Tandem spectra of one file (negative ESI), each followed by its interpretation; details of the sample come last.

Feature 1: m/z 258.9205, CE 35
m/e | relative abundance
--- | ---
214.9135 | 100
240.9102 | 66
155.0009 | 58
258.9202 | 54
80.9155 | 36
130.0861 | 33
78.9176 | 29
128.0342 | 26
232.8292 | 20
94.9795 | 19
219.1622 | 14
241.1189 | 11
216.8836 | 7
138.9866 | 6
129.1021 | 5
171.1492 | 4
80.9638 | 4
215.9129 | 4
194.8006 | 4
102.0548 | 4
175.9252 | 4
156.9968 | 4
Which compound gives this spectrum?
Reads as inorganic or metal-containing ion. Confidence 0.80. It comes off at 9.8 min.

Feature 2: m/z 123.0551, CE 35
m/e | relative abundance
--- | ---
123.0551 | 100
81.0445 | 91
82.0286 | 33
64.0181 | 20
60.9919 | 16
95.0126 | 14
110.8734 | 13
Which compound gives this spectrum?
Mass differences fit C2H2O to 81.0445. Low-mass fragments fit 82.0286 C4H4NO-, 81.0445 C4H5N2-. No formula scored well. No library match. It comes off at 9.4 min.

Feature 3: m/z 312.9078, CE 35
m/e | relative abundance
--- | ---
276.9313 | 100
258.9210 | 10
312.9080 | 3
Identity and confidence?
Reads as inorganic or metal-containing ion. Confidence 0.80. It comes off at 9.8 min.

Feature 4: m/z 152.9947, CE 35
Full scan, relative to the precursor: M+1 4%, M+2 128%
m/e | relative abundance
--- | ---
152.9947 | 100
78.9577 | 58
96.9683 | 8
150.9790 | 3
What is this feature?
Reads as inorganic or metal-containing ion. Confidence 0.80. It comes off at 9.5 min.

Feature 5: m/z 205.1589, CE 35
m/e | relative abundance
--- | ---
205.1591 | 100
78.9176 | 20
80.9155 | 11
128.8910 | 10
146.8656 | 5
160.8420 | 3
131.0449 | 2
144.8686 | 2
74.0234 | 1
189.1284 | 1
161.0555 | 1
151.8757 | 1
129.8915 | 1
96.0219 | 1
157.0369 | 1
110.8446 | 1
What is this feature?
Reads as inorganic or metal-containing ion. Confidence 0.80. It comes off at 9.8 min.

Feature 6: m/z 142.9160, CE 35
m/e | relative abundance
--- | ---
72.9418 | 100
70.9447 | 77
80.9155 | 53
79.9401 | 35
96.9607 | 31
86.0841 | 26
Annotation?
Reads as inorganic or metal-containing ion. Confidence 0.80. It comes off at 10.0 min.

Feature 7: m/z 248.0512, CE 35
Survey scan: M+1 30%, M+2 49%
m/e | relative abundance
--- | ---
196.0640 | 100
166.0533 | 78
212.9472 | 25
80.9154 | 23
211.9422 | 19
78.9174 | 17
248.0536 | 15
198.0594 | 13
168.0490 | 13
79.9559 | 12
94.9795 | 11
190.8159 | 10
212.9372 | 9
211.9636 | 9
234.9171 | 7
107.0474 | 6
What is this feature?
Reads as inorganic or metal-containing ion. This scan alone may not settle the call. Confidence 0.78. It comes off at 9.8 min.

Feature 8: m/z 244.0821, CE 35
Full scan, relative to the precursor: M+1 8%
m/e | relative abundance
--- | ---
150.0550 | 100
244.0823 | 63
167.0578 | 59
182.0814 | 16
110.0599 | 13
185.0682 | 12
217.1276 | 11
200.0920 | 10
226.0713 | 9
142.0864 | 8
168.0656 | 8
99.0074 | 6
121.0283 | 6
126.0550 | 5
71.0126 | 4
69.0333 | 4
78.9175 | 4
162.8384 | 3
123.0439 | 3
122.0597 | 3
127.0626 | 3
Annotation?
Low-mass fragments fit 110.0599 C6H8NO-, 99.0074 C4H3O3-. No formula scored well. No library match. It comes off at 9.8 min.

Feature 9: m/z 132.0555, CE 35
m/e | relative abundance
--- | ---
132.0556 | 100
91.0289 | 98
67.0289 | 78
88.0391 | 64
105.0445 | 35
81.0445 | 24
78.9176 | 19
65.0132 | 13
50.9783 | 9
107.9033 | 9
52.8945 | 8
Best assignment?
Mass differences fit HCN to 105.0445. Low-mass fragments fit 105.0445 C6H5N2-, 91.0289 C5H3N2-. No formula scored well. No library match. The spectrum may be mixed. It comes off at 9.9 min.

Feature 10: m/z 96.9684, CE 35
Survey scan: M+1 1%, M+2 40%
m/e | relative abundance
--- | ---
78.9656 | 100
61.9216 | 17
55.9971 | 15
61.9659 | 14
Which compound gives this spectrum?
Reads as inorganic or metal-containing ion. Confidence 0.65. It comes off at 9.8 min.

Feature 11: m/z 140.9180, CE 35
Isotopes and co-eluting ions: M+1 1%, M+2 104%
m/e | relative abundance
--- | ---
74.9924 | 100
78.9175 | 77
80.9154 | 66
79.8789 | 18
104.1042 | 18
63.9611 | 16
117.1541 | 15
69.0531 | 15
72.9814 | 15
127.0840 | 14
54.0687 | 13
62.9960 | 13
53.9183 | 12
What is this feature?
Reads as inorganic or metal-containing ion. Confidence 0.80. It comes off at 9.4 min.

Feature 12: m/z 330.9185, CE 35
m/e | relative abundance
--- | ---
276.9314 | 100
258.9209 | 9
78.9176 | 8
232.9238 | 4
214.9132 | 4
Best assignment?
Reads as inorganic or metal-containing ion. Confidence 0.80. It comes off at 9.9 min.

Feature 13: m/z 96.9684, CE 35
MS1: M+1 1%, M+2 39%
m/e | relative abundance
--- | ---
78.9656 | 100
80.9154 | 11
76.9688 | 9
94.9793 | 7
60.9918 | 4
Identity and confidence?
Reads as inorganic or metal-containing ion. Confidence 0.80. It comes off at 9.4 min.

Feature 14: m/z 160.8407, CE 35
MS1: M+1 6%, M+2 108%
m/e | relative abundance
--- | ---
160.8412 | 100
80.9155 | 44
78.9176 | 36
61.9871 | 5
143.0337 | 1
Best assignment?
Reads as inorganic or metal-containing ion. Confidence 0.80. It comes off at 9.7 min.

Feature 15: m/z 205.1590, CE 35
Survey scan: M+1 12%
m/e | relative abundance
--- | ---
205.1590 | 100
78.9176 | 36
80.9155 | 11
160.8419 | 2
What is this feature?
Ion formula probably C14H21O-. This scan alone may not settle the call. It comes off at 9.4 min.

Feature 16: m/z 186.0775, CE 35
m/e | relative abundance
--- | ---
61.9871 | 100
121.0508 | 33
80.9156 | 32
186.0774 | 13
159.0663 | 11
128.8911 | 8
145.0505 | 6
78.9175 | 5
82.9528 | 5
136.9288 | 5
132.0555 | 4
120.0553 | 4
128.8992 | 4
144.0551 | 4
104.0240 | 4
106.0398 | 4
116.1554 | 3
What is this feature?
Mass differences fit HCN to 159.0663. Low-mass fragments fit 159.0663 C8H7N4-, 145.0505 C7H5N4-. No formula scored well. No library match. It comes off at 9.5 min.

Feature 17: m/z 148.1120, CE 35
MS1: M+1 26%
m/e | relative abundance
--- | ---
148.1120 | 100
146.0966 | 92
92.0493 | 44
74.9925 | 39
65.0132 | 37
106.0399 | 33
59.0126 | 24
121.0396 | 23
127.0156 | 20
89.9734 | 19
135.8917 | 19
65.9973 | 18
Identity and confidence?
Mass differences fit C4H8 to 92.0493. Low-mass fragments fit 92.0493 C6H6N-. No formula scored well. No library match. It comes off at 9.6 min.

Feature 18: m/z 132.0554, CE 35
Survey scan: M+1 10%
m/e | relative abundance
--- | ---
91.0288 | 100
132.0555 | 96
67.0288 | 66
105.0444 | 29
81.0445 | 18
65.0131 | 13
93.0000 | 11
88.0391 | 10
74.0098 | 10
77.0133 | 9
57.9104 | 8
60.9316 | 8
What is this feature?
Mass differences fit HCN to 105.0444. Low-mass fragments fit 105.0444 C6H5N2-, 91.0288 C5H3N2-. No formula scored well. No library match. It comes off at 9.4 min.

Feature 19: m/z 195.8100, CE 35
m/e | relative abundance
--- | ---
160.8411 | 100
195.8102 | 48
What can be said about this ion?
Reads as inorganic or metal-containing ion. This scan alone may not settle the call. Confidence 0.78. It comes off at 9.5 min.

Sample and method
MS platform: Q Exactive
Treatment: 13C7,15N-labelled homarine
Setting: Puget Sound seawater, 8 m depth, summer
Material: marine particulate matter on filter
Method: HILIC negative mode DDA
Dose: 90 nM
Time: 48 hours
Latitude and longitude as deposited: 48.15 N, 123.01 W
Project: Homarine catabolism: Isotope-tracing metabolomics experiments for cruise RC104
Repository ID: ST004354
